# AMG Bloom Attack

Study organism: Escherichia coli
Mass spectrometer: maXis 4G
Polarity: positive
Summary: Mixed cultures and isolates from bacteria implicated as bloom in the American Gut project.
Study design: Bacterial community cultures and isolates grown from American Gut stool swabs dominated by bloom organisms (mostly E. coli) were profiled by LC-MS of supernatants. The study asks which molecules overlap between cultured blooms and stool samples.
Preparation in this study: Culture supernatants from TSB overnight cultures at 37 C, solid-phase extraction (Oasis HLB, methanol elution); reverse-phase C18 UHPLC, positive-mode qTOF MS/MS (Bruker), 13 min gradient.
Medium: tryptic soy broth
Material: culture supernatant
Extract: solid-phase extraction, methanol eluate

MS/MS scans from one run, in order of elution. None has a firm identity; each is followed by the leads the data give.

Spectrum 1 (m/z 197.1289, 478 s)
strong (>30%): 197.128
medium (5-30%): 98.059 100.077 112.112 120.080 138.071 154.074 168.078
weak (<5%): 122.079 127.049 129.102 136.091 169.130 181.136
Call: Likely formula C10H16N2O2 ([M+H]+, ion C10H17N2O2+).
Annotated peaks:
m/z 197.128 C10H17N2O2+ (precursor)
m/z 129.102 C6H13N2O+ (C4H4O lost)
m/z 127.049 C5H7N2O2+ (C5H10 lost)
m/z 120.080 C8H10N+ (C2H7NO2 lost)
m/z 112.112 C7H14N+ (C3H3NO2 lost)
m/z 100.077 C5H10NO+ (C5H7NO lost)
m/z 98.059 C5H8NO+ (C5H9NO lost)

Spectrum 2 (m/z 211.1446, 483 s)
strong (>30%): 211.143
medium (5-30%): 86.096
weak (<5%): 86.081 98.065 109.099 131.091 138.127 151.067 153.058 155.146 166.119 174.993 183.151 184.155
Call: Likely formula C11H18N2O2 ([M+H]+, ion C11H19N2O2+).

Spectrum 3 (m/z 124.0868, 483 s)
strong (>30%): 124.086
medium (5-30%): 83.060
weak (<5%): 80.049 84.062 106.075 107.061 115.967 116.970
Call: Best ion formula, uncertain: C6H10N3+.
Annotated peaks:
m/z 124.086 C6H10N3+ (precursor)
m/z 107.061 C6H7N2+ (NH3 lost)
m/z 83.060 C4H7N2+ (C2H3N lost)
m/z 80.049 C5H6N+ (CH4N2 lost)

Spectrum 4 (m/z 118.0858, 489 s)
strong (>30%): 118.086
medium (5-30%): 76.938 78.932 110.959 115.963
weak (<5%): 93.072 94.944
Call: Best ion formula, uncertain: C5H12NO2+.

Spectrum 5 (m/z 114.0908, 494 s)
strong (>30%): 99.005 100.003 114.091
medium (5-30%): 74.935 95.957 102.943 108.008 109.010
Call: Best ion formula, uncertain: C6H12NO+. Some main peaks are unassigned, so the spectrum may be mixed.

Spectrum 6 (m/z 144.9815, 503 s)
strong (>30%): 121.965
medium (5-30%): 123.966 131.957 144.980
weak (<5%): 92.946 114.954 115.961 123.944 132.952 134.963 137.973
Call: Best ion formula, uncertain: C2H7ClO3P+. A better scan would help confirm this. Some main peaks are unassigned, so the spectrum may be mixed.

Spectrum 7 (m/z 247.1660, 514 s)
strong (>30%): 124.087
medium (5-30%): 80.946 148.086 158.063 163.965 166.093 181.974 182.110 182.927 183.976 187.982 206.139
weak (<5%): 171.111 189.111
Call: Composition C12H19N6+; not identified further. A better scan would help confirm this.
Annotated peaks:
m/z 206.139 C10H16N5+ (C2H3N lost)
m/z 148.086 C8H10N3+ (C4H9N3 lost)
m/z 124.087 C6H10N3+ (C6H9N3 lost)

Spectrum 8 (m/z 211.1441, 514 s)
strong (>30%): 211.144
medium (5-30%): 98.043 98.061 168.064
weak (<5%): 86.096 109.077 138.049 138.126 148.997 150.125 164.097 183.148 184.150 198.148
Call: Likely formula C11H18N2O2 ([M+H]+, ion C11H19N2O2+).

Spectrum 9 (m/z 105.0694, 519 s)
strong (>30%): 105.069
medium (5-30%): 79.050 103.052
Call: Composition C8H9+; not identified further. A better scan would help confirm this.

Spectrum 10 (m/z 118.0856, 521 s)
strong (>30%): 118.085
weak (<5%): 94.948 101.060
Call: Composition C5H12NO2+; not identified further. A better scan would help confirm this.

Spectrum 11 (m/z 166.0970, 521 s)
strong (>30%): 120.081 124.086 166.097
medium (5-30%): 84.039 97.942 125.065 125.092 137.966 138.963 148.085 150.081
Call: Likely formula C8H11N3O ([M+H]+, ion C8H12N3O+). A better scan would help confirm this.
Annotated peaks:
m/z 166.097 C8H12N3O+ (precursor)
m/z 148.085 C8H10N3+ (H2O lost)
m/z 124.086 C6H10N3+ (C2H2O lost)
Ranked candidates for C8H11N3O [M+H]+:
N-(4,6-dimethylpyrimidin-2-yl)acetamide, CC(=O)Nc1nc(C)cc(C)n1: 0.15
other: 0.85

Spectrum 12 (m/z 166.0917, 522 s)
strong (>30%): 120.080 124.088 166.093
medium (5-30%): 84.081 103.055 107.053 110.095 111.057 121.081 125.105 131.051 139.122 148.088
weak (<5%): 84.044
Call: Unassigned.

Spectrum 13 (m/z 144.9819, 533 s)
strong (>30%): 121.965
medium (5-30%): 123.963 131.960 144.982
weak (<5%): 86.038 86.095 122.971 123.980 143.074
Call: Reads as inorganic or metal-containing ion.

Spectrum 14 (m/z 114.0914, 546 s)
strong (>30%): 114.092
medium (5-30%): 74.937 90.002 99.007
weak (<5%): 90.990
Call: Best ion formula, uncertain: C6H12NO+. A better scan would help confirm this.

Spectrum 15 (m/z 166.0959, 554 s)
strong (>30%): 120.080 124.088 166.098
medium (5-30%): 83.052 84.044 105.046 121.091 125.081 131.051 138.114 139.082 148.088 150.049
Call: Likely formula C8H11N3O ([M+H]+, ion C8H12N3O+).
